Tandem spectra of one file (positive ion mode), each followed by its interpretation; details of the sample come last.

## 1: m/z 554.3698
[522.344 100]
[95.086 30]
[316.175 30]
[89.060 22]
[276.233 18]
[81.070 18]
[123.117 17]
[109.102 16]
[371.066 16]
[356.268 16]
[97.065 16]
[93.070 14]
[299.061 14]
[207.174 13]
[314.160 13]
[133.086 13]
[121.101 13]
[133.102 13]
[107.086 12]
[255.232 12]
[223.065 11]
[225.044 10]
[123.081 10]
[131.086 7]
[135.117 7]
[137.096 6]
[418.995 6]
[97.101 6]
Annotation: C30H52NO8+; most likely C30H51NO8 as [M+H]+. No structure assigned. Likely class: Peptidomimetics. tR 11.4 min.
Peak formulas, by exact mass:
522.344 = C29H48NO7+ loss of CH4O
316.175 = C15H26NO6+
314.160 = C15H24NO6+
276.233 = C18H30NO+
255.232 = C16H31O2+
207.174 = C14H23O+
137.096 = C9H13O+
135.117 = C10H15+
133.102 = C10H13+
131.086 = C10H11+
123.117 = C9H15+
123.081 = C8H11O+
121.101 = C9H13+
109.102 = C8H13+
107.086 = C8H11+
97.101 = C7H13+
97.065 = C6H9O+
95.086 = C7H11+
93.070 = C7H9+
81.070 = C6H9+

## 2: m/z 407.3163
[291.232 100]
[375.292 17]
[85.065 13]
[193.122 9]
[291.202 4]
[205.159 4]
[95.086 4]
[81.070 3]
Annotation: C25H43O4+; most likely C25H42O4 as [M+H]+. No structure assigned. tR 12.0 min.
Peak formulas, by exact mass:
291.232 = C19H31O2+
205.159 = C14H21O+
193.122 = C12H17O2+
85.065 = C5H9O+

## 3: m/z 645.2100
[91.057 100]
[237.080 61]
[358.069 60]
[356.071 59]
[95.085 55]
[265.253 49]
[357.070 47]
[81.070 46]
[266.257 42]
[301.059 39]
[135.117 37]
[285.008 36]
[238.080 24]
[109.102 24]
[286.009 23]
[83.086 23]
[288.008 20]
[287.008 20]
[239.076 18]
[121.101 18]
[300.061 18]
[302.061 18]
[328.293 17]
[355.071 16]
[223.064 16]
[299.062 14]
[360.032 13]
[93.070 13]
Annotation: Low-mass fragments fit 135.117 C10H15+, 121.101 C9H13+, 109.102 C8H13+, 95.085 C7H11+, 93.070 C7H9+, 83.086 C6H11+, 81.070 C6H9+. tR 12.4 min.

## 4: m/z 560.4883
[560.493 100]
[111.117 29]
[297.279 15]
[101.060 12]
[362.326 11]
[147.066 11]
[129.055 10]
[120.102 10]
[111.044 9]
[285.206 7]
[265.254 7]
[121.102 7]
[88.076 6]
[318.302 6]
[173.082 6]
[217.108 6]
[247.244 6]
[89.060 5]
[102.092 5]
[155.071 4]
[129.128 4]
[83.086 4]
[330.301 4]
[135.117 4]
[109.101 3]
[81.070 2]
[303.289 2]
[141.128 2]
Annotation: Candidate ion formulas, none certain: C32H66NO6+ 0.85. If C32H66NO6+: peaks explained: 362.326 C20H44NO4+, 330.301 C19H40NO3+, 318.302 C18H40NO3+, 303.289 C18H39O3+, 297.279 C19H37O2+, 285.206 C16H29O4+, 265.254 C18H33O+, 217.108 C10H17O5+, 173.082 C8H13O4+, 155.071 C8H11O3+, 147.066 C6H11O4+, 141.128 C9H17O+, 135.117 C10H15+, 129.128 C8H17O+, 129.055 C6H9O3+, 121.102 C9H13+, 111.117 C8H15+, 111.044 C6H7O2+, 109.101 C8H13+, 101.060 C5H9O2+, 83.086 C6H11+, 81.070 C6H9+. tR 12.5 min.

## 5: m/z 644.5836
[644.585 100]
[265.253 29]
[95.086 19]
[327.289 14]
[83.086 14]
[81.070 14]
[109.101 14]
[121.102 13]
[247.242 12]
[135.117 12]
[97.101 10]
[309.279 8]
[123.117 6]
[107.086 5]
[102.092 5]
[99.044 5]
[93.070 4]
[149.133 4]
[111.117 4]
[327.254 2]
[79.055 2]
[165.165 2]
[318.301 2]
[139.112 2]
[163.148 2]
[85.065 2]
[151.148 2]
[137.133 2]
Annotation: [M+NH4]+ of C38H74O6; a weak lead is 2-(12-hydroxyoctadecanoyloxy)ethyl 12-hydroxyoctadecanoate, CCCCCCC(O)CCCCCCCCCCC(=O)OCCOC(=O)CCCCCCCCCCC(O)CCCCCC or something close to it. Likely class: Fatty Acyls. tR 12.5 min.
Peak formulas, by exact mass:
644.585 = precursor
327.289 = C20H39O3+
327.254 = C19H35O4+
318.301 = C18H40NO3+
309.279 = C20H37O2+
265.253 = C18H33O+
247.242 = C18H31+
165.165 = C12H21+
163.148 = C12H19+
151.148 = C11H19+
149.133 = C11H17+
139.112 = C9H15O+
137.133 = C10H17+
135.117 = C10H15+
123.117 = C9H15+
121.102 = C9H13+
111.117 = C8H15+
109.101 = C8H13+
107.086 = C8H11+
99.044 = C5H7O2+
97.101 = C7H13+
95.086 = C7H11+
93.070 = C7H9+
85.065 = C5H9O+
83.086 = C6H11+
81.070 = C6H9+
79.055 = C6H7+
Chance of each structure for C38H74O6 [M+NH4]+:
2-(12-hydroxyoctadecanoyloxy)ethyl 12-hydroxyoctadecanoate, CCCCCCC(O)CCCCCCCCCCC(=O)OCCOC(=O)CCCCCCCCCCC(O)CCCCCC (0.10)
none of these (0.90)

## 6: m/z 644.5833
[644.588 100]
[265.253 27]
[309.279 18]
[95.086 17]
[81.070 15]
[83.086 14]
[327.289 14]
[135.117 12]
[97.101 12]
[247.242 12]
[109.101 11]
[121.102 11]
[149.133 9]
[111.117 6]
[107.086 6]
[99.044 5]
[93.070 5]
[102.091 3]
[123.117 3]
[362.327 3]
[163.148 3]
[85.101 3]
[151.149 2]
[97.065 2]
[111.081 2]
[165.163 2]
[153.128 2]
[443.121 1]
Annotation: Candidate ion formulas, none certain: C38H78NO6+ 0.90. If C38H78NO6+: assigned ions: 362.327 C20H44NO4+, 327.289 C20H39O3+, 309.279 C20H37O2+, 265.253 C18H33O+, 247.242 C18H31+, 165.163 C12H21+, 163.148 C12H19+, 153.128 C10H17O+, 151.149 C11H19+, 149.133 C11H17+, 135.117 C10H15+, 123.117 C9H15+, 121.102 C9H13+, 111.117 C8H15+, 111.081 C7H11O+, 109.101 C8H13+, 107.086 C8H11+, 99.044 C5H7O2+, 97.101 C7H13+, 97.065 C6H9O+, 95.086 C7H11+, 93.070 C7H9+, 85.101 C6H13+, 83.086 C6H11+, 81.070 C6H9+. tR 13.0 min.

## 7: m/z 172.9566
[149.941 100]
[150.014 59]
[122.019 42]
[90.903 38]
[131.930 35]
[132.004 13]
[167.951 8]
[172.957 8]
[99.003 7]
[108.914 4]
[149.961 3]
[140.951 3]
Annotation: Probably not a sample metabolite as such: iron adduct ion, FeC4H6N2Cl+. tR 13.1 min.

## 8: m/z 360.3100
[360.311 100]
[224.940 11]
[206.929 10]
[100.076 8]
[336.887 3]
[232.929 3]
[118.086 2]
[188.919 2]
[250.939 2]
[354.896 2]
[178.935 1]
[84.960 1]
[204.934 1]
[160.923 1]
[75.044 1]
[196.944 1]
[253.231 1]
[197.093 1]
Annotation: Low-mass fragments fit 118.086 C5H12NO2+, 100.076 C5H10NO+, 75.044 C3H7O2+. tR 13.2 min.

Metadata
Source given for the study: environmental samples
Acquired on: Q Exactive
Study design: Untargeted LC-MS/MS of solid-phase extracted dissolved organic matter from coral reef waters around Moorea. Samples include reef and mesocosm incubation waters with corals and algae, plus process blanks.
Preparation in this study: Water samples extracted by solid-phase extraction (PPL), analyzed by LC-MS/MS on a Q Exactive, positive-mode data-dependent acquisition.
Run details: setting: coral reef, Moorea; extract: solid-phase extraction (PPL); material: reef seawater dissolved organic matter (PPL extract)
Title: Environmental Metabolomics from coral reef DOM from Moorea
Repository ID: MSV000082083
